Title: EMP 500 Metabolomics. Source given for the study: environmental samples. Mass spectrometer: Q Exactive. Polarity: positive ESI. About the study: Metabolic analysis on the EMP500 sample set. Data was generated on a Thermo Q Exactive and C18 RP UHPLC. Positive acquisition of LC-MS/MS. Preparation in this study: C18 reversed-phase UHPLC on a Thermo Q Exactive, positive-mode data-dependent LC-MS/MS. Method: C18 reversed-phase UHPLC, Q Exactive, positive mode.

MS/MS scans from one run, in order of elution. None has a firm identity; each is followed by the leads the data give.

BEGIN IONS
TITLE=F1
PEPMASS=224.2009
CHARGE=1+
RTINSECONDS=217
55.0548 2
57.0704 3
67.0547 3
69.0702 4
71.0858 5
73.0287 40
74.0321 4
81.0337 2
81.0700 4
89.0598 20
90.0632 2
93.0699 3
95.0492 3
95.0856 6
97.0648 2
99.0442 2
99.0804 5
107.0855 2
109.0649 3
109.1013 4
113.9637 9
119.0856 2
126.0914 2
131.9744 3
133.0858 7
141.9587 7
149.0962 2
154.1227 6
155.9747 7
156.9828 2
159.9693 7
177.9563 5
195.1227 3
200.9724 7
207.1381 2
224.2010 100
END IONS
Tentative composition C14H26NO+.

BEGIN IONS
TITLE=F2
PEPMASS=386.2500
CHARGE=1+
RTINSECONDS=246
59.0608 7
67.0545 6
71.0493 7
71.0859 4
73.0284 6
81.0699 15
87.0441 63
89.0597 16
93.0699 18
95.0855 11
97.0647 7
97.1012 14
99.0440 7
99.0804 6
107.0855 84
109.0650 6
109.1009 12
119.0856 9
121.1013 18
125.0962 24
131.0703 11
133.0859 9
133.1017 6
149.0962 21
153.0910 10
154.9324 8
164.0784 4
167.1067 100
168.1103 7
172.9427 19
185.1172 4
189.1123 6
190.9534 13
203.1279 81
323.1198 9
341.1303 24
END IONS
Small ions: 149.0962 C10H13O+, 133.1017 C10H13+, 125.0962 C8H13O+, 121.1013 C9H13+, 119.0856 C9H11+, 109.1009 C8H13+, 109.0650 C7H9O+, 107.0855 C8H11+, 97.1012 C7H13+, 95.0855 C7H11+, 93.0699 C7H9+, 89.0597 C4H9O2+, 87.0441 C4H7O2+, 81.0699 C6H9+, 73.0284 C3H5O2+, 71.0493 C4H7O+, 67.0545 C5H7+, 59.0608 C2H7N2+. Commonly read as 89.0597 (polyethylene glycol unit), though other structures fit.

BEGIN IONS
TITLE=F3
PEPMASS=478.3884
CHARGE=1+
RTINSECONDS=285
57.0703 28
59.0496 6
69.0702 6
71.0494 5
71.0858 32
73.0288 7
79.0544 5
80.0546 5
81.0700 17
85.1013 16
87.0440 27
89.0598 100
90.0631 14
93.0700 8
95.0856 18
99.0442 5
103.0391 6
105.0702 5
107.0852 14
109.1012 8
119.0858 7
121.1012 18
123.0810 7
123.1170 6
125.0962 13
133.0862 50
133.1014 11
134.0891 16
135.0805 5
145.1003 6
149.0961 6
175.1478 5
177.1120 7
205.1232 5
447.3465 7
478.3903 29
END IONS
Tentative composition C29H52NO4+.
Fragment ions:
  m/z 478.3903 precursor
  m/z 447.3465 C28H47O4+ loss of CH5N
  m/z 205.1232 C13H17O2+
  m/z 175.1478 C13H19+
  m/z 149.0961 C10H13O+
  m/z 145.1003 C11H13+
  m/z 135.0805 C9H11O+
  m/z 133.1014 C10H13+
  m/z 125.0962 C8H13O+
  m/z 123.1170 C9H15+
  m/z 123.0810 C8H11O+
  m/z 121.1012 C9H13+
  m/z 119.0858 C9H11+
  m/z 109.1012 C8H13+
  m/z 107.0852 C8H11+
  m/z 105.0702 C8H9+
  m/z 103.0391 C4H7O3+
  m/z 99.0442 C5H7O2+
  m/z 95.0856 C7H11+
  m/z 93.0700 C7H9+
  m/z 87.0440 C4H7O2+
  m/z 85.1013 C6H13+
  m/z 81.0700 C6H9+
  m/z 79.0544 C6H7+
  m/z 73.0288 C3H5O2+
  m/z 71.0858 C5H11+
  m/z 71.0494 C4H7O+
  m/z 69.0702 C5H9+
  m/z 59.0496 C3H7O+
  m/z 57.0703 C4H9+

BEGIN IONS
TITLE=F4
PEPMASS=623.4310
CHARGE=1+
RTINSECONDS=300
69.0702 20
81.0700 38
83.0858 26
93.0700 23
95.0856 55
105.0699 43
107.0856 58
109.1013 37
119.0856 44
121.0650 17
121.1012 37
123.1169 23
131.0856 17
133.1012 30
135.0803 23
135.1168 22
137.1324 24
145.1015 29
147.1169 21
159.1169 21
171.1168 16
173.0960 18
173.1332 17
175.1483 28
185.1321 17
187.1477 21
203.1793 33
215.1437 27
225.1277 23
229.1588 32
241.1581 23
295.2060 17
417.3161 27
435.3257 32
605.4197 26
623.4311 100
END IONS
Tentative composition C39H59O6+.
Fragment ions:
  m/z 623.4311 precursor
  m/z 605.4197 C39H57O5+ loss of H2O
  m/z 435.3257 C30H43O2+ loss of C9H16O4
  m/z 417.3161 C30H41O+
  m/z 295.2060 C21H27O+
  m/z 241.1581 C17H21O+
  m/z 229.1588 C16H21O+
  m/z 225.1277 C16H17O+
  m/z 215.1437 C15H19O+
  m/z 203.1793 C15H23+
  m/z 187.1477 C14H19+
  m/z 185.1321 C14H17+
  m/z 175.1483 C13H19+
  m/z 173.1332 C13H17+
  m/z 173.0960 C12H13O+
  m/z 171.1168 C13H15+
  m/z 159.1169 C12H15+
  m/z 147.1169 C11H15+
  m/z 145.1015 C11H13+
  m/z 137.1324 C10H17+
  m/z 135.1168 C10H15+
  m/z 135.0803 C9H11O+
  m/z 133.1012 C10H13+
  m/z 131.0856 C10H11+
  m/z 123.1169 C9H15+
  m/z 121.1012 C9H13+
  m/z 121.0650 C8H9O+
  m/z 119.0856 C9H11+
  m/z 109.1013 C8H13+
  m/z 107.0856 C8H11+
  m/z 105.0699 C8H9+
  m/z 95.0856 C7H11+
  m/z 93.0700 C7H9+
  m/z 83.0858 C6H11+
  m/z 81.0700 C6H9+
  m/z 69.0702 C5H9+

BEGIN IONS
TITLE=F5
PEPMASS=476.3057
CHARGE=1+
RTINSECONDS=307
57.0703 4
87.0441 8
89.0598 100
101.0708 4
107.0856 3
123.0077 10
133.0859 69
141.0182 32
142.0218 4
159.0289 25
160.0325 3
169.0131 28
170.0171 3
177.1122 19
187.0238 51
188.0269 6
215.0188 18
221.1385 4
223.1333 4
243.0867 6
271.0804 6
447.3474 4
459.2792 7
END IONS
[M+NH4]+ of C20H42O11, probably decaethylene glycol, OCCOCCOCCOCCOCCOCCOCCOCCOCCOCCO.
Fragment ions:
  m/z 459.2792 C20H43O11+ loss of NH3
  m/z 243.0867 C11H15O6+
  m/z 187.0238 C7H7O6+
  m/z 177.1122 C8H17O4+ (*CCOCCOCCOCCO)
  m/z 169.0131 C7H5O5+
  m/z 159.0289 C6H7O5+
  m/z 141.0182 C6H5O4+
  m/z 133.0859 C6H13O3+ (*CCOCCOCCO)
  m/z 89.0598 C4H9O2+ (*CCOCCO)
  m/z 87.0441 C4H7O2+
  m/z 57.0703 C4H9+
Ranked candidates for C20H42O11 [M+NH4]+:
  decaethylene glycol, OCCOCCOCCOCCOCCOCCOCCOCCOCCOCCO: 0.76
  other: 0.24

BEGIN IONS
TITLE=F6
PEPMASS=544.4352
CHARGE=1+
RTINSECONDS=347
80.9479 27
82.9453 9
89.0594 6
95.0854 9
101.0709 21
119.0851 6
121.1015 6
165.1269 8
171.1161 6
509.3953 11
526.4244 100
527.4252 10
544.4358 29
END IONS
Tentative composition C34H58NO4+.
Fragment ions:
  m/z 544.4358 precursor
  m/z 526.4244 C34H56NO3+ loss of H2O
  m/z 171.1161 C13H15+
  m/z 165.1269 C11H17O+
  m/z 121.1015 C9H13+
  m/z 119.0851 C9H11+
  m/z 95.0854 C7H11+
Ranked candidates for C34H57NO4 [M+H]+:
  CCC(=O)N(CC1CC(C)C2C(O1)C(O)C1(C)C3CCC4C(C)(C)C(O)CCC45CC35CCC21C)C(C)(C)C: 0.16
  CC(C)CCCC(C)C1CCC2C1CCC1C2CC=C2CC(OC(=O)CNC(=O)CCC(C)(C)O)CCC21C: 0.05
  other: 0.79
